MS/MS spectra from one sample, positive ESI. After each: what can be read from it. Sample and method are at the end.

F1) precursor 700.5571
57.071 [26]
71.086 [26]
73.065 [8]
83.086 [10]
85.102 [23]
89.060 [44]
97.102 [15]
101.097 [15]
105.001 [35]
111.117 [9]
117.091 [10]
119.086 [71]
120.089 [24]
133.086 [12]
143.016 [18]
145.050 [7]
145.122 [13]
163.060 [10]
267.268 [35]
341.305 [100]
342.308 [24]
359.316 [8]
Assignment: Tentative composition C36H78NO11+. Confidence 0.77. RT = 18.1 min.
Possible structures for C36H74O11 [M+NH4]+ (probability): CCCCCCCCCCCCOCCOCCOCCOCCOCCOCCOCCOCCOCCOCCOCCCC, p=10%; CCCCCCCCCCCCCCCCOCCOCCOCCOCCOCCOCCOCCOCCOCCOCCO, p=3%; other, p=87%
Annotated peaks: 57.071: C4H9+; 71.086: C5H11+; 73.065: C4H9O+; 83.086: C6H11+; 85.102: C6H13+; 89.060: C4H9O2+; 97.102: C7H13+; 101.097: C6H13O+; 111.117: C8H15+; 117.091: C6H13O2+; 119.086: C9H11+; 133.086: C6H13O3+; 145.050: C6H9O4+; 145.122: C8H17O2+; 163.060: C6H11O5+; 267.268: C18H35O+; 341.305: C21H41O3+; 359.316: C21H43O4+

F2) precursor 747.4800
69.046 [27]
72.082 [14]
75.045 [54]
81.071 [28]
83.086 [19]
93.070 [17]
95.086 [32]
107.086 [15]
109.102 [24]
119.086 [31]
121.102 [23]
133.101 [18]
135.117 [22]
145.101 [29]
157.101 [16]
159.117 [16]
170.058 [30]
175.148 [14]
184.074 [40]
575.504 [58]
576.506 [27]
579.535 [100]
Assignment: Small ions: 159.117 C12H15+, 157.101 C12H13+, 145.101 C11H13+, 135.117 C10H15+, 133.101 C10H13+, 121.102 C9H13+, 119.086 C9H11+, 109.102 C8H13+, 107.086 C8H11+, 95.086 C7H11+, 93.070 C7H9+, 83.086 C6H11+, 81.071 C6H9+, 75.045 C3H7O2+, 72.082 C4H10N+, 69.046 C3H5N2+. No confident formula. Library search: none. RT = 18.3 min

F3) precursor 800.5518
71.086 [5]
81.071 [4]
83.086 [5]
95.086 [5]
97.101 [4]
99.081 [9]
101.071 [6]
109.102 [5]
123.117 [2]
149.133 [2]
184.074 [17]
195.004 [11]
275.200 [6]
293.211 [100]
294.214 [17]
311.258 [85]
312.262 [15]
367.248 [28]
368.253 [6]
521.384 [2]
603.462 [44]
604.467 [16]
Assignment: Small ions: 101.071 C4H9N2O+, 99.081 C6H11O+, 71.086 C5H11+. No confident formula. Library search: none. RT = 18.1 min

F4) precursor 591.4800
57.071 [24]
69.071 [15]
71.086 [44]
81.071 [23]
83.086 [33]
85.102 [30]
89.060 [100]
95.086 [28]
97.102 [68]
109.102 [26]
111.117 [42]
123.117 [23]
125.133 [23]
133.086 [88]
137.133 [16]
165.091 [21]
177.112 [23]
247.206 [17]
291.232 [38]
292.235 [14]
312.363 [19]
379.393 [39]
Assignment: Ion C33H67O8+, likely [M+H]+ of C33H66O8; structure open. Confidence 0.73. RT = 18.4 min.
Annotated peaks: 57.071: C4H9+; 69.071: C5H9+; 71.086: C5H11+; 81.071: C6H9+; 83.086: C6H11+; 85.102: C6H13+; 95.086: C7H11+; 97.102: C7H13+; 109.102: C8H13+; 111.117: C8H15+; 123.117: C9H15+; 125.133: C9H17+; 137.133: C10H17+; 165.091: C10H13O2+; 247.206: C17H27O+; 291.232: C19H31O2+

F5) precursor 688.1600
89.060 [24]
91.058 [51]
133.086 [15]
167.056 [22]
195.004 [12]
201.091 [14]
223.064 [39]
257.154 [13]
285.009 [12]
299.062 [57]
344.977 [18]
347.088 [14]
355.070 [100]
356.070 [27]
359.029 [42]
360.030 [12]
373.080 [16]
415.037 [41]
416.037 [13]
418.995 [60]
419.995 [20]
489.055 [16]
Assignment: Likely siloxane background ion. Confidence 0.95. RT = 18.1 min

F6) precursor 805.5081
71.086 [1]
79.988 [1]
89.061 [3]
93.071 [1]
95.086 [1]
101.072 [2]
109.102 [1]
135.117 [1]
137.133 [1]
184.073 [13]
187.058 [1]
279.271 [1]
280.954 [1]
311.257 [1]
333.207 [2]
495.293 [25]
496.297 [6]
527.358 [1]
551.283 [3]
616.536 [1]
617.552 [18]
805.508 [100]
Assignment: Small ions: 101.072 C4H9N2O+, 89.061 C4H9O2+. No confident formula. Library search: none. RT = 18.2 min

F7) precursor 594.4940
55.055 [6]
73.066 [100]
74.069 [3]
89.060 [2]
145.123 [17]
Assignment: Tentative composition C32H68NO8+. Confidence 0.52. RT = 18.3 min.
Possible structures for C32H64O8 [M+NH4]+ (probability): 1,6,11,16,21,26,31,36-octaoxacyclotetracontane, C1CCOCCCCOCCCCOCCCCOCCCCOCCCCOCCCCOCCCCOC1, p=32%; other, p=68%
Annotated peaks: 55.055: C4H7+; 73.066: C4H9O+; 145.123: C8H17O2+

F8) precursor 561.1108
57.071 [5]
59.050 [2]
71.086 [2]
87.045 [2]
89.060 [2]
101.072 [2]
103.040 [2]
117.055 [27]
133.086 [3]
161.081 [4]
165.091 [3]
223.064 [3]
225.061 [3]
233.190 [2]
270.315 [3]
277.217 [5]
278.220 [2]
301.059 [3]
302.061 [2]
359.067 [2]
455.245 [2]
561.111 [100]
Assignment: Small ions: 117.055 C5H9O3+, 103.040 C4H7O3+, 101.072 C4H9N2O+, 89.060 C4H9O2+, 87.045 C4H7O2+, 71.086 C5H11+, 59.050 C3H7O+, 57.071 C4H9+. No confident formula. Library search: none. RT = 18.3 min

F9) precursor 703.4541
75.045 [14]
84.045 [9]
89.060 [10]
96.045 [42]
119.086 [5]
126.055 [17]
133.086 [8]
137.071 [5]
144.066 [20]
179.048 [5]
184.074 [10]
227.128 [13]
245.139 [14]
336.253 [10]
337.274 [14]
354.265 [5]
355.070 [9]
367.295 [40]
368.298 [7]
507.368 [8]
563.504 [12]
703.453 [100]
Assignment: Small ions: 144.066 C6H10NO3+, 119.086 C9H11+, 96.045 C5H6NO+, 89.060 C4H9O2+, 84.045 C4H6NO+, 75.045 C3H7O2+. Commonly read as 89.060 (polyethylene glycol unit), 84.045 (glutamate or glutamine fragment), though other structures fit. No confident formula. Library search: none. RT = 18.4 min

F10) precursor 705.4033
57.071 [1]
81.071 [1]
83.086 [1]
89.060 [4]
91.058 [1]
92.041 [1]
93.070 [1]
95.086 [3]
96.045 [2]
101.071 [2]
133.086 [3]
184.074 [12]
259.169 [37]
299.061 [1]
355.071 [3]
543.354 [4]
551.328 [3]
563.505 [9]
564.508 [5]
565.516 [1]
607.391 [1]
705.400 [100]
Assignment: Precursor loses C6H10O5 to 543.354. Small ions: 101.071 C4H9N2O+, 96.045 C5H6NO+, 95.086 C7H11+, 89.060 C4H9O2+. No confident formula. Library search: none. RT = 18.1 min

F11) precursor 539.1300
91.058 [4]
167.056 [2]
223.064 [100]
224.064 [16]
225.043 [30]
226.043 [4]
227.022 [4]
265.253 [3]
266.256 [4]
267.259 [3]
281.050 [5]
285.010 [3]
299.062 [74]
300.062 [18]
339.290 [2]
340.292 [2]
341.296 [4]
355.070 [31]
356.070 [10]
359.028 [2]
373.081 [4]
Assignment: Likely siloxane background ion. Confidence 0.95. RT = 18.3 min

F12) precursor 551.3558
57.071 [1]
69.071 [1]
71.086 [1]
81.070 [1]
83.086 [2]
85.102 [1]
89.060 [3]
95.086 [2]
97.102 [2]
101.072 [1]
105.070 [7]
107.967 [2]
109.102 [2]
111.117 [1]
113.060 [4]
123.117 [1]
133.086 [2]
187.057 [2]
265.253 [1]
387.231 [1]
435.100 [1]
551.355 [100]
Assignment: Tentatively CCCCCCCCCc1ccc(OCCOCCOCCOCCOCCOCCOCCO)cc1 or a related isomer (C29H52O8, [M+Na]+). This ion alone may not settle the call. Confidence 0.51. RT = 18.4 min.
Annotated peaks: 57.071: C4H9+; 69.071: C5H9+; 71.086: C5H11+; 81.070: C6H9+; 83.086: C6H11+; 85.102: C6H13+; 95.086: C7H11+; 97.102: C7H13+; 105.070: C8H9+; 109.102: C8H13+; 111.117: C8H15+; 113.060: C6H9O2+; 123.117: C9H15+; 265.253: C18H33O+; 551.355: C29H52NaO8+ precursor

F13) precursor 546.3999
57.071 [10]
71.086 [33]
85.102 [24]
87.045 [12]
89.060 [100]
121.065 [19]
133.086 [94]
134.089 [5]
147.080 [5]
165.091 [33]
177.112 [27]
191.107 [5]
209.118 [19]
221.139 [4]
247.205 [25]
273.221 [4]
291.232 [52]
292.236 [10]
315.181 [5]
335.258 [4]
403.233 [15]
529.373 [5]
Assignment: Tentatively CCCCCCCCCc1ccc(OCCOCCOCCOCCOCCOCCOCCO)cc1 or a related isomer (C29H52O8, [M+NH4]+). Likely class: Benzene and substituted derivatives. Confidence 0.52. RT = 18.4 min.
Possible structures for C29H52O8 [M+NH4]+ (probability): CCCCCCCCCc1ccc(OCCOCCOCCOCCOCCOCCOCCO)cc1, p=22%; CCCCCCC(C)(C)c1ccc(OCCOCCOCCOCCOCCOCCOCCO)cc1, p=18%; other, p=60%
Annotated peaks: 57.071: C4H9+; 71.086: C5H11+; 85.102: C6H13+; 87.045: C4H7O2+; 121.065: C8H9O+; 147.080: C10H11O+; 165.091: C10H13O2+; 191.107: C12H15O2+; 209.118: C12H17O3+; 291.232: C19H31O2+; 315.181: C16H27O6+; 403.233: C20H35O8+ (C9H21N lost)

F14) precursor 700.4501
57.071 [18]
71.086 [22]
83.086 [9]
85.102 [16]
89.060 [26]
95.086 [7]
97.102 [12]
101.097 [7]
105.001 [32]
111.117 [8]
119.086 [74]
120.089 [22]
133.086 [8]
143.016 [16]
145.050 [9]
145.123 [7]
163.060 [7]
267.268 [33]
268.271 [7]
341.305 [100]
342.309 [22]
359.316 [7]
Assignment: Tentative composition C33H66NO14+. RT = 18.1 min.
Annotated peaks: 57.071: C4H9+; 71.086: C5H11+; 83.086: C6H11+; 85.102: C6H13+; 89.060: C4H9O2+; 95.086: C7H11+; 97.102: C7H13+; 101.097: C6H13O+; 111.117: C8H15+; 119.086: C9H11+; 133.086: C6H13O3+; 145.050: C6H9O4+; 145.123: C8H17O2+; 163.060: C6H11O5+; 267.268: C18H35O+; 341.305: C21H41O3+; 359.316: C21H43O4+

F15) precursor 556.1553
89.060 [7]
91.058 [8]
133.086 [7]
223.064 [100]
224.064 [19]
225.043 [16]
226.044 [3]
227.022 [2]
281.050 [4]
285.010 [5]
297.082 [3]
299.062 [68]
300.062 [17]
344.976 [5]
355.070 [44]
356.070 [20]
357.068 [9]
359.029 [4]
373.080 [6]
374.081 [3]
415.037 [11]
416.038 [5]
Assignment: Likely siloxane background ion. Confidence 0.95. RT = 18.3 min

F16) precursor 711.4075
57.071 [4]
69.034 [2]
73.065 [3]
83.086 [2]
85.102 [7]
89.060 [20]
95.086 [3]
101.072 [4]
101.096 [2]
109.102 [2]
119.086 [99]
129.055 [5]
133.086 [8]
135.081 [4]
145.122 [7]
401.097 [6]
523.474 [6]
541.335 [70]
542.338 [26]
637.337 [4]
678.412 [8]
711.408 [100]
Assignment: Small ions: 119.086 C9H11+, 89.060 C4H9O2+, 85.102 C6H13+. Commonly read as 89.060 (polyethylene glycol unit), though other structures fit. Tentative formulas, best first: C36H59N2O12+ (score 0.13, explains 96%). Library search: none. RT = 18.4 min

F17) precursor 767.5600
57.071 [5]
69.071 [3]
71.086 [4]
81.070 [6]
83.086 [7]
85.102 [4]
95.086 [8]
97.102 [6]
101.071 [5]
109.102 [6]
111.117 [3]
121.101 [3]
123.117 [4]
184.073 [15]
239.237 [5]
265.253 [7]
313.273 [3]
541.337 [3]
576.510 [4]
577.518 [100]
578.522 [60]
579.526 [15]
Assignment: Small ions: 109.102 C8H13+, 101.071 C4H9N2O+, 97.102 C7H13+, 95.086 C7H11+, 83.086 C6H11+, 81.070 C6H9+, 57.071 C4H9+. No confident formula. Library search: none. RT = 18.4 min

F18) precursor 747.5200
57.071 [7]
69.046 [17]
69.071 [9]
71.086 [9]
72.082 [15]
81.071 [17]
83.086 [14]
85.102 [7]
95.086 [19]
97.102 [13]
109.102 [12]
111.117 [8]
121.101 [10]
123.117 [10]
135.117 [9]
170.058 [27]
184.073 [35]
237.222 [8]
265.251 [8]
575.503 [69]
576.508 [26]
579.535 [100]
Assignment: Small ions: 135.117 C10H15+, 123.117 C9H15+, 121.101 C9H13+, 111.117 C8H15+, 109.102 C8H13+, 97.102 C7H13+, 95.086 C7H11+, 85.102 C6H13+, 83.086 C6H11+, 81.071 C6H9+, 72.082 C4H10N+, 71.086 C5H11+, 69.071 C5H9+, 69.046 C3H5N2+, 57.071 C4H9+. No confident formula. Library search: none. RT = 18.1 min

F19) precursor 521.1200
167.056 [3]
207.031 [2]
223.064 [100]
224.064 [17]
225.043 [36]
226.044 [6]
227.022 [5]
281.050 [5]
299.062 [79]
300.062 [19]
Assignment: Likely siloxane background ion. Confidence 0.95. RT = 18.3 min

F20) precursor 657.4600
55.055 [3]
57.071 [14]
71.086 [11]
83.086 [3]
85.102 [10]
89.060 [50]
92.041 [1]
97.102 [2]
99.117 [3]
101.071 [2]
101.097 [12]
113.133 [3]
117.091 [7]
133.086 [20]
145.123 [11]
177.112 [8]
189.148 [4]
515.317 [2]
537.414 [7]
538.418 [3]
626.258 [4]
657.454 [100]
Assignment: Small ions: 113.133 C8H17+, 101.097 C6H13O+, 99.117 C7H15+, 89.060 C4H9O2+, 85.102 C6H13+, 83.086 C6H11+, 71.086 C5H11+, 57.071 C4H9+, 55.055 C4H7+. Commonly read as 89.060 (polyethylene glycol unit), though other structures fit. Tentative formulas, best first: C35H66N2O7P+ (score 0.15, explains 91%). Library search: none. RT = 18.2 min

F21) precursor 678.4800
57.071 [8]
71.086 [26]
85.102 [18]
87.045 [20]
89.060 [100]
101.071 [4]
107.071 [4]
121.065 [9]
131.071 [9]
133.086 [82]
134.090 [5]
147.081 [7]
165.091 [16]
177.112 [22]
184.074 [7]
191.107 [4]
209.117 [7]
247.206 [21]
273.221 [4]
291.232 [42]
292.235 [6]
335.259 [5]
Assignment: Tentatively CCCCCCCCCc1ccc(OCCOCCOCCOCCOCCOCCOCCOCCOCCOCCO)cc1 or a related isomer (C35H64O11, [M+NH4]+). Confidence 0.52. RT = 18.1 min.
Possible structures for C35H64O11 [M+NH4]+ (probability): CCCCCCCCCc1ccc(OCCOCCOCCOCCOCCOCCOCCOCCOCCOCCO)cc1, p=17%; CCCCCCC(C)(C)c1ccc(OCCOCCOCCOCCOCCOCCOCCOCCOCCOCCO)cc1, p=14%; CC(C)CC(C)CC(C)c1ccc(OCCOCCOCCOCCOCCOCCOCCOCCOCCOCCO)cc1, p=6%; other, p=63%
Annotated peaks: 57.071: C4H9+; 71.086: C5H11+; 85.102: C6H13+; 87.045: C4H7O2+; 89.060: C4H9O2+; 107.071: C4H11O3+; 121.065: C8H9O+; 131.071: C6H11O3+; 133.086: C6H13O3+; 147.081: C10H11O+; 165.091: C10H13O2+; 177.112: C8H17O4+; 191.107: C12H15O2+; 209.117: C12H17O3+; 247.206: C17H27O+; 291.232: C19H31O2+; 335.259: C21H35O3+

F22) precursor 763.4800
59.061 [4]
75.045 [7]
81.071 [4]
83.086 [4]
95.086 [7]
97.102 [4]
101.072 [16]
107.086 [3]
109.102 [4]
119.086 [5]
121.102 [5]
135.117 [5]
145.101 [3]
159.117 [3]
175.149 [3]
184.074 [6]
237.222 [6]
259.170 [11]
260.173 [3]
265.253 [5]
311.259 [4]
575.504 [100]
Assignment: Small ions: 135.117 C10H15+, 121.102 C9H13+, 101.072 C4H9N2O+, 95.086 C7H11+, 75.045 C3H7O2+. No confident formula. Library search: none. RT = 18.3 min

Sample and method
Organism: Nostoc punctiforme
Mass spectrometer: Q Exactive
Preparation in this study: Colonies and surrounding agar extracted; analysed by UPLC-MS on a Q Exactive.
Genotype: wild type
Strain: ATCC 29133 (PCC 73102)
Extract: colony and surrounding agar
Project: Nostoc punctiforme ATCC 29133
Repository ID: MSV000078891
